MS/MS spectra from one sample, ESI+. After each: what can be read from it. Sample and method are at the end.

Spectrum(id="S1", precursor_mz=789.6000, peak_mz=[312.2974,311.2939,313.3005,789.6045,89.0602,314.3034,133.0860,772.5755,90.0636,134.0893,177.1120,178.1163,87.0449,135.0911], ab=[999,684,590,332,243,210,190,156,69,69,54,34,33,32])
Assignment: Small ions: 89.0602 C4H9O2+. Eluted at 8.7 min.

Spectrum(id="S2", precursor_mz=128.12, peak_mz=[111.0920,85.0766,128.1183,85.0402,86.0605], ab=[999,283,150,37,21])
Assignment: Small ions: 111.0920 C6H11N2+, 85.0766 C4H9N2+. Eluted at 8.8 min.

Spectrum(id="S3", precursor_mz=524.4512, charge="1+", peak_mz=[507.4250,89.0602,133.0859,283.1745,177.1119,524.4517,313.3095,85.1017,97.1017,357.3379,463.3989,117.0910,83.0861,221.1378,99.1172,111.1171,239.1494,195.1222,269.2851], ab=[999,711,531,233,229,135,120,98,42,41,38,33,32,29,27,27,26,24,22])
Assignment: Small ions: 89.0602 C4H9O2+, 85.1017 C6H13+. Eluted at 8.7 min.

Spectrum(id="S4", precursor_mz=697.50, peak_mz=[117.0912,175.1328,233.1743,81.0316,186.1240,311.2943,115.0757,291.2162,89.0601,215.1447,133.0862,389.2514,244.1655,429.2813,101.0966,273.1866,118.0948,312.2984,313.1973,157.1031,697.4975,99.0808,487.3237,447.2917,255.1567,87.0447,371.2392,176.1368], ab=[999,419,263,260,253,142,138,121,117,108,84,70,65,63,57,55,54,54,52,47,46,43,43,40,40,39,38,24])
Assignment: Small ions: 117.0912 C6H13O2+, 115.0757 C6H11O2+, 101.0966 C6H13O+, 89.0601 C4H9O2+. Eluted at 8.7 min.

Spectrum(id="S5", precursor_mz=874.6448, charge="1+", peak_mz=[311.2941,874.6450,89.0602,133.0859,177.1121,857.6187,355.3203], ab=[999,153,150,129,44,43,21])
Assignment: Small ions: 89.0602 C4H9O2+. Eluted at 8.7 min.

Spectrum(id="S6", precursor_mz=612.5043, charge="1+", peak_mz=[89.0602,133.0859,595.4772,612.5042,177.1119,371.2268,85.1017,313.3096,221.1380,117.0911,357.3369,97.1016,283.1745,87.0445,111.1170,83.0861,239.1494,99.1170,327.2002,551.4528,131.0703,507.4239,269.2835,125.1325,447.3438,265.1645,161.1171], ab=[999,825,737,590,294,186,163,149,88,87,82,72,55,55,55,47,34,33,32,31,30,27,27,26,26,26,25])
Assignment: Small ions: 117.0911 C6H13O2+, 111.1170 C8H15+, 97.1016 C7H13+, 89.0602 C4H9O2+, 87.0445 C4H7O2+, 85.1017 C6H13+. Eluted at 8.6 min.

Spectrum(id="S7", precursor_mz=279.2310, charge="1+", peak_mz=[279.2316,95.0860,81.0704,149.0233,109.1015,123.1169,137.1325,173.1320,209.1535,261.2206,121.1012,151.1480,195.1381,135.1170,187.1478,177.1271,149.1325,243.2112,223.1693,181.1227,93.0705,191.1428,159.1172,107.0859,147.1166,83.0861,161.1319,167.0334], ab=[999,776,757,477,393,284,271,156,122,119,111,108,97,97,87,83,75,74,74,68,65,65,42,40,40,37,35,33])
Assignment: Small ions: 151.1480 C11H19+, 149.1325 C11H17+, 147.1166 C11H15+, 137.1325 C10H17+, 135.1170 C10H15+, 123.1169 C9H15+, 121.1012 C9H13+, 109.1015 C8H13+, 107.0859 C8H11+, 95.0860 C7H11+, 93.0705 C7H9+, 81.0704 C6H9+. Eluted at 8.6 min.

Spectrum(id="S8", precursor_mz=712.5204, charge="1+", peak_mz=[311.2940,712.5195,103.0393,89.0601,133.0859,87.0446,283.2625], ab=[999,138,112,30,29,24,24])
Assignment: Small ions: 103.0393 C4H7O3+. Eluted at 8.6 min.

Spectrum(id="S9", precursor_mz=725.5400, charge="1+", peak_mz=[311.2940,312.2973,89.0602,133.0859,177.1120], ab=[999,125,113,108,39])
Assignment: Small ions: 89.0602 C4H9O2+. Eluted at 8.7 min.

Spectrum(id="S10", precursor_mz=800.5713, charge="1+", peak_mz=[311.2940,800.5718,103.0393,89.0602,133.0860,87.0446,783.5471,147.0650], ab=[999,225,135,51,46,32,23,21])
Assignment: Small ions: 103.0393 C4H7O3+, 89.0602 C4H9O2+. Eluted at 8.6 min.

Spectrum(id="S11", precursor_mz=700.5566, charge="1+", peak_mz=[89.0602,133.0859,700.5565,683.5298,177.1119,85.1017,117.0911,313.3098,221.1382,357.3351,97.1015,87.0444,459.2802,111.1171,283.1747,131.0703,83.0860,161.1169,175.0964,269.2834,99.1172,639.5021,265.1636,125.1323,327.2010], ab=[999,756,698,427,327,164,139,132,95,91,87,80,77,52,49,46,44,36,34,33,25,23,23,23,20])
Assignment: Small ions: 117.0911 C6H13O2+, 111.1171 C8H15+, 97.1015 C7H13+, 89.0602 C4H9O2+, 87.0444 C4H7O2+, 85.1017 C6H13+. Eluted at 8.6 min.

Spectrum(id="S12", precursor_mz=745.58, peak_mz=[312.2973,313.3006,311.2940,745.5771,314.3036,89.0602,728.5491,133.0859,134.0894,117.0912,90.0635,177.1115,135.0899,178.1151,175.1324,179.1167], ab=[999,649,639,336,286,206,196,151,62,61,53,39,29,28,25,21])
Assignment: Small ions: 117.0912 C6H13O2+, 89.0602 C4H9O2+. Eluted at 8.7 min.

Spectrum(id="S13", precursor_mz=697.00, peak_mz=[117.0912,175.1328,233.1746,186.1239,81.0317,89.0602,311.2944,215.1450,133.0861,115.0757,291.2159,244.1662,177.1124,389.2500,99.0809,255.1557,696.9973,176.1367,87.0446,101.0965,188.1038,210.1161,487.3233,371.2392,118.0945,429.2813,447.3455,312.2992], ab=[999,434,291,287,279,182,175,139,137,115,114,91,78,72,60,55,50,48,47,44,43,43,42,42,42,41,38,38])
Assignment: Small ions: 117.0912 C6H13O2+, 115.0757 C6H11O2+, 99.0809 C6H11O+, 89.0602 C4H9O2+. Eluted at 8.7 min.

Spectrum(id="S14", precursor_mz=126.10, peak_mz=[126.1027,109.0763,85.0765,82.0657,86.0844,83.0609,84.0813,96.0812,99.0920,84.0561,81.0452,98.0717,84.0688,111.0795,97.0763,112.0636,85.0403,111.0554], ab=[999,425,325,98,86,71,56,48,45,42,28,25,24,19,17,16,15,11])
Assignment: Not annotated. Eluted at 8.7 min.

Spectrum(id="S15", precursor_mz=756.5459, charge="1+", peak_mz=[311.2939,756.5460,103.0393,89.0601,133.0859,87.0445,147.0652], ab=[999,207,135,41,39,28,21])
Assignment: Small ions: 103.0393 C4H7O3+. Eluted at 8.6 min.

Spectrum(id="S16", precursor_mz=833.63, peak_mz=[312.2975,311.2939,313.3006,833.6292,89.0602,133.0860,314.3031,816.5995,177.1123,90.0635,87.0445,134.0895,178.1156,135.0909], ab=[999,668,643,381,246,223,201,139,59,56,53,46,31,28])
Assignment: Small ions: 89.0602 C4H9O2+, 87.0445 C4H7O2+. Eluted at 8.7 min.

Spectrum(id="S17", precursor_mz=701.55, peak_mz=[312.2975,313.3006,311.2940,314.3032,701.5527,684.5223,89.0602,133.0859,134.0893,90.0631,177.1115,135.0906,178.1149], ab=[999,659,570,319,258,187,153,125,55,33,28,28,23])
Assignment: Small ions: 89.0602 C4H9O2+. Eluted at 8.7 min.

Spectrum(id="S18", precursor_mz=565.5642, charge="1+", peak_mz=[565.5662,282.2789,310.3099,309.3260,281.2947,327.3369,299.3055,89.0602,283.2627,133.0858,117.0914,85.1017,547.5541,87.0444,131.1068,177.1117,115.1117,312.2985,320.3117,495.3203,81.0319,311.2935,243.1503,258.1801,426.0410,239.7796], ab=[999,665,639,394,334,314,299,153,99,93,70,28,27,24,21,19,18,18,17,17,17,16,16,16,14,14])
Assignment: Small ions: 117.0914 C6H13O2+, 89.0602 C4H9O2+. Eluted at 8.7 min.

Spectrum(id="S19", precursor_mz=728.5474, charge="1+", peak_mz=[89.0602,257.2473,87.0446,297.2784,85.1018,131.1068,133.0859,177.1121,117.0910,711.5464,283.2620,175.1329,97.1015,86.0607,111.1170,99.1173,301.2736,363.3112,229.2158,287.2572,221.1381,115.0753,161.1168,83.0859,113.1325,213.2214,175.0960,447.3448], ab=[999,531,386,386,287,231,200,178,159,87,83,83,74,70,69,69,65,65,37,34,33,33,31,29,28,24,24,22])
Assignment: Small ions: 131.1068 C7H15O2+, 117.0910 C6H13O2+, 111.1170 C8H15+, 99.1173 C7H15+, 97.1015 C7H13+, 89.0602 C4H9O2+, 87.0446 C4H7O2+, 86.0607 C4H8NO+, 85.1018 C6H13+. Eluted at 8.7 min.

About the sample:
Organism: Homo sapiens
Acquired on: Q Exactive
Sample metadata: method: Q Exactive; material: feces
Study: AMG SeedGrant
Keywords: fecal, American gut, uk gut
Accession: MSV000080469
